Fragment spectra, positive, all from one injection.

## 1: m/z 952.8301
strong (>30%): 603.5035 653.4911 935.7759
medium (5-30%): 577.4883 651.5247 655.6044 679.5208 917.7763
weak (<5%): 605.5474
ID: Tentative composition C61H110NO6+. Much of the strong signal is not assigned to this ion. RT 27.9 min.

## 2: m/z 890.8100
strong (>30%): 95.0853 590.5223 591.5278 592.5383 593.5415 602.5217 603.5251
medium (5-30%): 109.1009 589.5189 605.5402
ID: Tentative composition C56H106NO6+. What was isolated is the M+2 isotope of that ion. RT 28.0 min.

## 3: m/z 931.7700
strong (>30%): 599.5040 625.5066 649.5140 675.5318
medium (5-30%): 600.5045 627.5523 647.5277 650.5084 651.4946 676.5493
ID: Likely formula C59H104O6 ([M+Na]+, ion C59H104NaO6+). Class: Glycerolipids. A better scan would help confirm this. RT 28.0 min.
Assigned peaks: 599.5040: C39H67O4+; 649.5140: C41H70NaO4+; 651.4946: C40H68NaO5+; 675.5318: C43H72NaO4+

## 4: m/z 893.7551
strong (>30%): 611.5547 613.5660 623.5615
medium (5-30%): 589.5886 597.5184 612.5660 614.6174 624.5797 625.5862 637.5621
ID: Composition C56H102NaO6+; not identified further. Class: Glycerolipids. A better scan would help confirm this. RT 28.0 min.
Assigned peaks: 589.5886: C38H78NaO2+; 623.5615: C39H75O5+

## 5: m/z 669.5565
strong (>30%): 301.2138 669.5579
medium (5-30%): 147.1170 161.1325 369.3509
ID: Tentatively the lipid CE 18:3 (C45H74O2, [M+Na]+). RT 28.0 min.
Assigned peaks: 147.1170: C11H15+; 161.1325: C12H17+; 301.2138: C18H30NaO2+; 369.3509: C27H45+; 669.5579: C45H74NaO2+ precursor

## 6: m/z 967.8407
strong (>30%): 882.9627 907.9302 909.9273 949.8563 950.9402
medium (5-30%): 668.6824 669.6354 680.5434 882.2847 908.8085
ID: Tentative composition C61H111N2O6+. This ion alone may not settle the call. Much of the strong signal is not assigned to this ion. RT 28.0 min.

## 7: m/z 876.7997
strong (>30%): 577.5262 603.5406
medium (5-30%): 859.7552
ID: Composition C55H106NO6+; not identified further. RT 28.0 min.

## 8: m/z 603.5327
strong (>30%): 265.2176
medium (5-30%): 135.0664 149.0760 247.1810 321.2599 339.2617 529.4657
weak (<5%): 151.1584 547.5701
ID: Tentative composition C39H71O4+. A better scan would help confirm this. RT 28.1 min.

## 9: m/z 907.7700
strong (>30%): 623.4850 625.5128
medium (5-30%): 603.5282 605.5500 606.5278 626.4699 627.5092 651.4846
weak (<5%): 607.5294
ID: Tentative composition C57H104NaO6+. A better scan would help confirm this. RT 28.2 min.

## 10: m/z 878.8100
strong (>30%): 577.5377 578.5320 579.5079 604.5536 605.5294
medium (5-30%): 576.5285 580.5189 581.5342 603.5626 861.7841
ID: Tentative composition C55H106NO6+. What was isolated is the M+2 isotope of that ion. RT 28.2 min.

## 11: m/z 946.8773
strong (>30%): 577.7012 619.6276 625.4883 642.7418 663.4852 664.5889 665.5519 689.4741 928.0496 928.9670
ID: Tentative composition C60H116NO6+. RT 28.2 min.

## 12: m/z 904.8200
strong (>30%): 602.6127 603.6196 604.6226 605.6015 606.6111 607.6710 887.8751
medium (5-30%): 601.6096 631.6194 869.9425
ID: Tentative composition C57H108NO6+. What was isolated is the M+2 isotope of that ion. RT 28.3 min.

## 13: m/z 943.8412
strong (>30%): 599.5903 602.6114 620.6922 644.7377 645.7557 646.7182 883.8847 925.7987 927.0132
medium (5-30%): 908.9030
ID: Tentative composition C59H111N2O6+. This ion alone may not settle the call. RT 28.3 min.

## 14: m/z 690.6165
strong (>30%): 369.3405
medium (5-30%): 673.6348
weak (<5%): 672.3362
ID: Tentative composition C47H80NO2+. RT 28.3 min.

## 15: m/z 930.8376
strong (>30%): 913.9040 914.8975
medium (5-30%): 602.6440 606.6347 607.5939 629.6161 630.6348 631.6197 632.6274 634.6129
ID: Composition C59H110NO6+; not identified further. What was isolated is the M+2 isotope of that ion. RT 28.3 min.

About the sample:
Instrument: LTQ Velos ETD
Study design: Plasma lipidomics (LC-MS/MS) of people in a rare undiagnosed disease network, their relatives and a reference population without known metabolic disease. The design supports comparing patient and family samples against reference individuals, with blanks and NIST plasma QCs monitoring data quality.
Run type: pooled QC
Method: LC-MS/MS lipidomics positive mode
Study: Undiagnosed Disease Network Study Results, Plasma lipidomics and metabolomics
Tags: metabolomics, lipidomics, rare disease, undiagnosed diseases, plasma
